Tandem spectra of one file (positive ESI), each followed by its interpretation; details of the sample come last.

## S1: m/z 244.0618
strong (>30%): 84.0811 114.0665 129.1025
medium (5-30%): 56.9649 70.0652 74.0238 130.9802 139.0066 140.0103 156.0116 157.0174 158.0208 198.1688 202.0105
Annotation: The ion is C8H15NNaO4S+. This scan alone may not settle the call. Energy setting: 40.

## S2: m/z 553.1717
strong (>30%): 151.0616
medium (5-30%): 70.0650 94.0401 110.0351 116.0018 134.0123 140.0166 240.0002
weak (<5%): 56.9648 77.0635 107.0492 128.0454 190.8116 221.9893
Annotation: Low-mass fragments fit 151.0616 C6H7N4O+, 110.0351 C4H4N3O+, 94.0401 C4H4N3+, 70.0650 C4H8N+. No confident formula. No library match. Energy setting: 80.

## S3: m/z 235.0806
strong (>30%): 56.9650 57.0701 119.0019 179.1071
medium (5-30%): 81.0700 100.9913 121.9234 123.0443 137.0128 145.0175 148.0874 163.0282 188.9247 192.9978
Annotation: Low-mass fragments fit 123.0443 C7H7O2+, 81.0700 C6H9+, 57.0701 C4H9+. No confident formula. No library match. Energy setting: 40.

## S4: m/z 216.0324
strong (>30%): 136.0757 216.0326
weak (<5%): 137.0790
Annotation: Ion formula probably C8H10NO4S+. (p = 0.66). Energy setting: 10.
Peak formulas, by exact mass: 136.0757: C8H10NO+ (SO3 lost); 216.0326: precursor

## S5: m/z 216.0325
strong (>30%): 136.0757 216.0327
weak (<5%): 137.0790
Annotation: Ion formula probably C8H10NO4S+. (p = 0.66). Energy setting: 10.
Peak formulas, by exact mass: 136.0757: C8H10NO+ (SO3 lost); 216.0327: precursor

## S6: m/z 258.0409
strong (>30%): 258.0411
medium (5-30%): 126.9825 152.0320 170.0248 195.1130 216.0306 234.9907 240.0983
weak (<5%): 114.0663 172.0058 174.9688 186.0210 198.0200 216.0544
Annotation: [M+Na]+ of C8H13NO5S; a weak lead is S(2-carboxyethyl)mercapturic acid, CC(=O)NC(CSCCC(=O)O)C(=O)O or something close to it. Class: Carboxylic acids and derivatives. (p = 0.51). Energy setting: 25.
Ranked candidates for C8H13NO5S [M+Na]+: S(2-carboxyethyl)mercapturic acid, CC(=O)NC(CSCCC(=O)O)C(=O)O, p=0.29; something else, p=0.71
Peak formulas, by exact mass: 126.9825: C3H4NaO2S+ (C5H9NO3 lost); 152.0320: C5H7NNaO3+ (C3H6O2S lost); 170.0248: C5H9NNaO2S+ (C3H4O3 lost); 172.0058: C6H6NO3S+ (C2H7NaO2 lost); 198.0200: C6H9NNaO3S+ (C2H4O2 lost); 216.0306: C6H11NNaO4S+ (C2H2O lost); 258.0411: precursor

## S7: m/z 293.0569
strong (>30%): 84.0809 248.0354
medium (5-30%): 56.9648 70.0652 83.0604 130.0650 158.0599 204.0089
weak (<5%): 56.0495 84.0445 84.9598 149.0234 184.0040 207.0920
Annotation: Likely formula C11H14N2O4S ([M+Na]+, ion C11H14N2NaO4S+). This ion alone may not settle the call. (p = 0.75). Energy setting: 50.
Peak formulas, by exact mass: 70.0652: C4H8N+; 83.0604: C4H7N2+; 84.0445: C4H6NO+; 84.0809: C5H10N+; 130.0650: C9H8N+ (C2H6NNaO4S lost); 149.0234: C8H5O3+ (C3H9N2NaOS lost); 158.0599: C10H8NO+ (CH6NNaO3S lost); 184.0040: C5H7NNaO3S+ (C6H7NO lost); 204.0089: C8H7NNaO2S+ (C3H7NO2 lost); 248.0354: C10H11NNaO3S+ (CH3NO lost)

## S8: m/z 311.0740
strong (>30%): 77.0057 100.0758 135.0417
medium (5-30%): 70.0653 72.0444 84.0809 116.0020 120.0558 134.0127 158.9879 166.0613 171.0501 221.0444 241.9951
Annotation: Precursor loses C6H8O6 to 135.0417. Low-mass fragments fit 120.0558 C6H6N3+, 100.0758 C5H10NO+, 84.0809 C5H10N+, 72.0444 C3H6NO+, 70.0653 C4H8N+. No confident formula. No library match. Energy setting: 50.

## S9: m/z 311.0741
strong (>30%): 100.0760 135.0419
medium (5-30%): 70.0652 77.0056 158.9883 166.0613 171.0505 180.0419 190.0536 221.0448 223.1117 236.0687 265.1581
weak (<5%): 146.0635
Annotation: Ion formula probably C12H16NaO8+. (p = 0.54). Energy setting: 40.
Peak formulas, by exact mass: 135.0419: C6H8NaO2+ (C6H8O6 lost); 171.0505: C4H11O7+ (C8H5NaO lost); 221.0448: C11H9O5+ (CH7NaO3 lost)

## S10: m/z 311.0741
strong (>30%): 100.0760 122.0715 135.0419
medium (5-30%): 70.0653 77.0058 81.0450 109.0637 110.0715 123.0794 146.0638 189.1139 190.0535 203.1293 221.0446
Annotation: Precursor loses C6H8O6 to 135.0419. Low-mass fragments fit 122.0715 C6H8N3+, 110.0715 C5H8N3+, 100.0760 C5H10NO+, 81.0450 C4H5N2+, 70.0653 C4H8N+. No confident formula. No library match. Energy setting: 40.

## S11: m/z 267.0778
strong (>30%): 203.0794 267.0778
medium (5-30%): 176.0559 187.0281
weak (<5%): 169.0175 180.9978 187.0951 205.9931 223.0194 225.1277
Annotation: Likely formula C10H16N2O3S ([M+Na]+, ion C10H16N2NaO3S+). This ion alone may not settle the call. (p = 0.84). Energy setting: 25.
Peak formulas, by exact mass: 176.0559: C7H9N2NaO2+•; 203.0794: C9H12N2NaO2+ (CH4OS lost); 267.0778: precursor

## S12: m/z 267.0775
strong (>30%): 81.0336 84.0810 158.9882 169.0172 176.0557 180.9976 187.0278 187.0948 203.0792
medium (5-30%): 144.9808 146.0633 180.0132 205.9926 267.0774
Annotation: Ion formula probably C10H16N2NaO3S+. (p = 0.54). Energy setting: 40.
Peak formulas, by exact mass: 81.0336: C5H5O+ (C5H11N2NaO2S lost); 84.0810: C5H10N+ (C5H6NNaO3S lost); 146.0633: C6H12NOS+ (C4H4NNaO2 lost); 176.0557: C7H9N2NaO2+•; 203.0792: C9H12N2NaO2+ (CH4OS lost); 267.0774: precursor

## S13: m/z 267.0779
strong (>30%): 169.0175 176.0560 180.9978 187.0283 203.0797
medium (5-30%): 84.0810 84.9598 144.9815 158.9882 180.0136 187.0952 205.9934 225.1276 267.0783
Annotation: Ion formula probably C10H16N2NaO3S+. (p = 0.54). Energy setting: 40.
Peak formulas, by exact mass: 84.0810: C5H10N+ (C5H6NNaO3S lost); 176.0560: C7H9N2NaO2+•; 203.0797: C9H12N2NaO2+ (CH4OS lost); 267.0783: precursor

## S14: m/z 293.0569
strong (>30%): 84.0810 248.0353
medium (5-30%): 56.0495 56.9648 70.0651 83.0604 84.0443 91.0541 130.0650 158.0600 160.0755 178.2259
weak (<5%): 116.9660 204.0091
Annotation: Likely formula C11H14N2O4S ([M+Na]+, ion C11H14N2NaO4S+). This ion alone may not settle the call. (p = 0.75). Energy setting: 50.
Peak formulas, by exact mass: 56.0495: C3H6N+; 70.0651: C4H8N+; 83.0604: C4H7N2+; 84.0443: C4H6NO+; 84.0810: C5H10N+; 91.0541: C7H7+; 130.0650: C9H8N+ (C2H6NNaO4S lost); 158.0600: C10H8NO+ (CH6NNaO3S lost); 160.0755: C10H10NO+ (CH4NNaO3S lost); 204.0091: C8H7NNaO2S+ (C3H7NO2 lost); 248.0353: C10H11NNaO3S+ (CH3NO lost)

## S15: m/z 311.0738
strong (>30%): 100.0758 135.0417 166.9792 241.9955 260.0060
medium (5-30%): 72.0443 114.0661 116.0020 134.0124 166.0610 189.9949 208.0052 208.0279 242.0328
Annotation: Precursor loses C6H8O6 to 135.0417. Low-mass fragments fit 166.0610 C7H8N3O2+, 114.0661 C4H8N3O+, 100.0758 C5H10NO+, 72.0443 C3H6NO+. No confident formula. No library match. Energy setting: 40.

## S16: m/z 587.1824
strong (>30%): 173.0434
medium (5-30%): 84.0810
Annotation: Ion formula probably C22H28N8NaO10+. This ion alone may not settle the call. (p = 0.89). Energy setting: 80.
Peak formulas, by exact mass: 84.0810: C5H10N+; 173.0434: C6H6N4NaO+

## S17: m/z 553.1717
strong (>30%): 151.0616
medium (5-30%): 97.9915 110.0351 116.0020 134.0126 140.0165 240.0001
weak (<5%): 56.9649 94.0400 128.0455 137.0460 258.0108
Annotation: Low-mass fragments fit 151.0616 C6H7N4O+, 110.0351 C4H4N3O+. No confident formula. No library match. Energy setting: 80.

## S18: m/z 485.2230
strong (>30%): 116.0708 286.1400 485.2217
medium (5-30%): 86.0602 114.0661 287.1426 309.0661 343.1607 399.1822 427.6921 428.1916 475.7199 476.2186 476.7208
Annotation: Low-mass fragments fit 116.0708 C5H10NO2+, 114.0661 C4H8N3O+, 86.0602 C4H8NO+. No confident formula. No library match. Energy setting: 20.

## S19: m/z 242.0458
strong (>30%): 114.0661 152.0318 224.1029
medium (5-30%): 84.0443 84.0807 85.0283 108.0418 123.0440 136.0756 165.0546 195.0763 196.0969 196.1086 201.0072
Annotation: Likely formula C8H13NO4S ([M+Na]+, ion C8H13NNaO4S+). Class: Carboxylic acids and derivatives. This scan alone may not settle the call. (p = 0.85). Energy setting: 30.
Peak formulas, by exact mass: 84.0443: C4H6NO+ (C4H7NaO3S lost); 84.0807: C5H10N+ (C3H3NaO4S lost); 85.0283: C4H5O2+ (C4H8NNaO2S lost); 108.0418: C4H7NNaO+ (C4H6O3S lost); 123.0440: C7H7O2+ (CH6NNaO2S lost); 136.0756: C8H10NO+ (H3NaO3S lost); 152.0318: C5H7NNaO3+ (C3H6OS lost)

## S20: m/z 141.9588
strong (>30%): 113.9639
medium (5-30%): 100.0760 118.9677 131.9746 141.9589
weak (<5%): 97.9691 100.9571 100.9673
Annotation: Reads as inorganic or metal-containing ion. (p = 0.80). Energy setting: 10.

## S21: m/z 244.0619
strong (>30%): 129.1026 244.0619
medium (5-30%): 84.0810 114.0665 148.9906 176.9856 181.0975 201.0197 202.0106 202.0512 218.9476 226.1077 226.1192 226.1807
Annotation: Likely formula C8H15NO4S ([M+Na]+, ion C8H15NNaO4S+). Energy setting: 25.

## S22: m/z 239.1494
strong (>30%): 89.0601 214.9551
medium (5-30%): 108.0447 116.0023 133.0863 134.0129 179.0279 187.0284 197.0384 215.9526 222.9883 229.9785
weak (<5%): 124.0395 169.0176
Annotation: Likely formula C10H22O6 ([M+H]+, ion C10H23O6+). (p = 0.83). Energy setting: 30.
Ranked candidates for C10H22O6 [M+H]+: pentaethylene glycol, OCCOCCOCCOCCOCCO, p=0.43; something else, p=0.57
Peak formulas, by exact mass: 89.0601: C4H9O2+ (C6H14O4 lost); 133.0863: C6H13O3+ (C4H10O3 lost)

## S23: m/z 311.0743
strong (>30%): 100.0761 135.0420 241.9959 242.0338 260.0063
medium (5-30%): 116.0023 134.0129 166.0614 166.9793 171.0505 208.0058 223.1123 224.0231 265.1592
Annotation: Precursor loses C6H8O6 to 135.0420. Low-mass fragments fit 100.0761 C5H10NO+. No confident formula. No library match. Energy setting: 40.

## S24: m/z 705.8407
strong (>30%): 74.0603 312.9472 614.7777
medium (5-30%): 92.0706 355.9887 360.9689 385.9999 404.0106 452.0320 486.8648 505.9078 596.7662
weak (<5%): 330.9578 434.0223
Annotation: Precursor loses C3H9NO2 to 614.7777. Low-mass fragments fit 92.0706 C3H10NO2+, 74.0603 C3H8NO+. No confident formula. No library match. Energy setting: 20.

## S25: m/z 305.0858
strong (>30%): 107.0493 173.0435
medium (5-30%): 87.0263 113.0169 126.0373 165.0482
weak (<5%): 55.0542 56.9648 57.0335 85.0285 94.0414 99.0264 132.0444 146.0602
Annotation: Precursor loses C5H8O4 to 173.0435. Low-mass fragments fit 107.0493 C7H7O+. No confident formula. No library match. Energy setting: 60.

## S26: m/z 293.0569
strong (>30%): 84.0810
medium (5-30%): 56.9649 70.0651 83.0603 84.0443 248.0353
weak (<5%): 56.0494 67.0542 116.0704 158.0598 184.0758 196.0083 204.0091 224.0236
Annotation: Likely formula C11H14N2O4S ([M+Na]+, ion C11H14N2NaO4S+). This ion alone may not settle the call. (p = 0.75). Energy setting: 50.
Peak formulas, by exact mass: 56.0494: C3H6N+; 70.0651: C4H8N+; 83.0603: C4H7N2+; 84.0443: C4H6NO+; 84.0810: C5H10N+; 248.0353: C10H11NNaO3S+ (CH3NO lost)

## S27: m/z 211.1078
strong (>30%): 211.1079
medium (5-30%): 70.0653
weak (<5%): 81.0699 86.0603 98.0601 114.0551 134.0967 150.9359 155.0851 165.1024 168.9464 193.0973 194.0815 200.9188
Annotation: Likely formula C10H14N2O3 ([M+H]+, ion C10H15N2O3+). Class: Carboxylic acids and derivatives. (p = 0.88). Energy setting: 20.
Ranked candidates for C10H14N2O3 [M+H]+: Cyclic-Pro-hyp, O=C1C2CC(O)CN2C(=O)C2CCCN12, p=0.39; C=CCC1C(=O)N2CCCC2C(=O)N1O, p=0.03; something else, p=0.58
Peak formulas, by exact mass: 70.0653: C4H8N+ (C6H7NO3 lost); 81.0699: C6H9+ (C4H6N2O3 lost); 86.0603: C4H8NO+ (C6H7NO2 lost); 98.0601: C5H8NO+ (C5H7NO2 lost); 114.0551: C5H8NO2+ (C5H7NO lost); 134.0967: C9H12N+ (CH3NO3 lost); 165.1024: C9H13N2O+ (CH2O2 lost); 193.0973: C10H13N2O2+ (H2O lost); 194.0815: C10H12NO3+ (NH3 lost); 211.1079: precursor

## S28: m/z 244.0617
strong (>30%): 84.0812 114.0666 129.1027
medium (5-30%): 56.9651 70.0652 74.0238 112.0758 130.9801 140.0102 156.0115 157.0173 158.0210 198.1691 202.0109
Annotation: The ion is C8H15NNaO4S+. This scan alone may not settle the call. Energy setting: 40.

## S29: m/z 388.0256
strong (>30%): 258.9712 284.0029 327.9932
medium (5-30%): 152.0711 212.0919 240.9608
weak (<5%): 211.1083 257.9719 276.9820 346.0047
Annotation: Low-mass fragments fit 152.0711 C8H10NO2+. Formula candidates: C18H12Cl2N3O3+ (91% of fragment height). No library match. Energy setting: 20.

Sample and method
Study organism: Homo sapiens
Dataset: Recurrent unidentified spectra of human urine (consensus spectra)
